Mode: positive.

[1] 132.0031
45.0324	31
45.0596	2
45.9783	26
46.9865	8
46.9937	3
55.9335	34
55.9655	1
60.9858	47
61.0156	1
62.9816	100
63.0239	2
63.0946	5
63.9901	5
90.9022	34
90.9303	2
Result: Likely inorganic or metal-containing ion. Confidence 0.80. Observed at 2.9 min.

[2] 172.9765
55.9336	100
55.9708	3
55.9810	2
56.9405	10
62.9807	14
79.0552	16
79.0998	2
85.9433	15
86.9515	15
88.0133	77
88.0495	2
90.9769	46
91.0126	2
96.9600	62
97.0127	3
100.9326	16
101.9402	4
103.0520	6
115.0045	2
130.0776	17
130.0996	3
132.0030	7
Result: Likely inorganic or metal-containing ion. Confidence 0.80. Observed at 2.9 min.

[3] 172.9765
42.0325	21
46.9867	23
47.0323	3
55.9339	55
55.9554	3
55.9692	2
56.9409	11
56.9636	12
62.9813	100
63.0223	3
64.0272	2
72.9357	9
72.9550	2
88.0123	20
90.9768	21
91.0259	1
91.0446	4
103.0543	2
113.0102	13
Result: Likely inorganic or metal-containing ion. Confidence 0.80. Observed at 2.9 min.

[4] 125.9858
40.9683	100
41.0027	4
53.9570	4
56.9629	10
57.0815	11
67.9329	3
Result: Likely inorganic or metal-containing ion. Confidence 0.80. Observed at 2.9 min.

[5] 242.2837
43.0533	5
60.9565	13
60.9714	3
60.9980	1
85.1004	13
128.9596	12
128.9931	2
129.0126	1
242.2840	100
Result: Composition C16H36N+; not identified further. Observed at 2.9 min.

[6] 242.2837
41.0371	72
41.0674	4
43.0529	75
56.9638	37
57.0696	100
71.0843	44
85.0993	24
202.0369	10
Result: Composition C16H36N+; not identified further. This scan alone may not settle the call. Observed at 2.9 min.

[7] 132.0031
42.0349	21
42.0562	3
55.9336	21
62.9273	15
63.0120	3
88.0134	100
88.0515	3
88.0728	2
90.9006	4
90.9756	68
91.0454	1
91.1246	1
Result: Reads as salt cluster ion (C3H4NO2Na2+). This scan alone may not settle the call. Confidence 0.94. Observed at 2.9 min.

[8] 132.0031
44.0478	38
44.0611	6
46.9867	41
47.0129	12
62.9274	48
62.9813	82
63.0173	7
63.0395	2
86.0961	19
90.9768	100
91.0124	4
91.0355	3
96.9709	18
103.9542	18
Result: Likely inorganic or metal-containing ion. This scan alone may not settle the call. Confidence 0.73. Observed at 2.9 min.

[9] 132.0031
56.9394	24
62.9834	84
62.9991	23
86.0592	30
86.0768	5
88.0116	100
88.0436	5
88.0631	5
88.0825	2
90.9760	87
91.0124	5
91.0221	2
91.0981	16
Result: Likely inorganic or metal-containing ion. This scan alone may not settle the call. Confidence 0.68. Observed at 3.0 min.

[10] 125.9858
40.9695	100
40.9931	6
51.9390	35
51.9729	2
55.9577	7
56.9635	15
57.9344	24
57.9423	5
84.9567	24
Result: Likely inorganic or metal-containing ion. Confidence 0.80. Observed at 3.0 min.

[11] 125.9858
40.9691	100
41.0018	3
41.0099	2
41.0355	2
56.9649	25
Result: Likely inorganic or metal-containing ion. Confidence 0.80. Observed at 3.0 min.

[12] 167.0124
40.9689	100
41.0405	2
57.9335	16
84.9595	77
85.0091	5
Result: Likely inorganic or metal-containing ion. This scan alone may not settle the call. Confidence 0.76. Observed at 3.0 min.

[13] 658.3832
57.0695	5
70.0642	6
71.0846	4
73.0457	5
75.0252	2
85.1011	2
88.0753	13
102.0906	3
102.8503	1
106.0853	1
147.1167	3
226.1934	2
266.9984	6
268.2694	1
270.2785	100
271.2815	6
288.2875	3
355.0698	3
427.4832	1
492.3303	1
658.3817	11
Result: Fragments with one fitting formula: 88.0753 C4H10NO+, 70.0642 C4H8N+. Formula: undetermined. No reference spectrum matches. Observed at 3.1 min.

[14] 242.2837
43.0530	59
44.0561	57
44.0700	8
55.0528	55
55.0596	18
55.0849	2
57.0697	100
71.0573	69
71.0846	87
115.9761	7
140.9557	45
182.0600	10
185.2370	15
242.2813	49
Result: Composition C16H36N+; not identified further. Observed at 3.1 min.

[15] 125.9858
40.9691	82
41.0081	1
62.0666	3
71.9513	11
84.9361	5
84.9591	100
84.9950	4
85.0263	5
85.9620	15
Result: Likely inorganic or metal-containing ion. Confidence 0.80. Observed at 3.1 min.

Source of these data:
Sample origin: Thapsia garganica
Preparation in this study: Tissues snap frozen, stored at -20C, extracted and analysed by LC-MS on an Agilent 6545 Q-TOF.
Dataset: Thapsia Chemical Defense
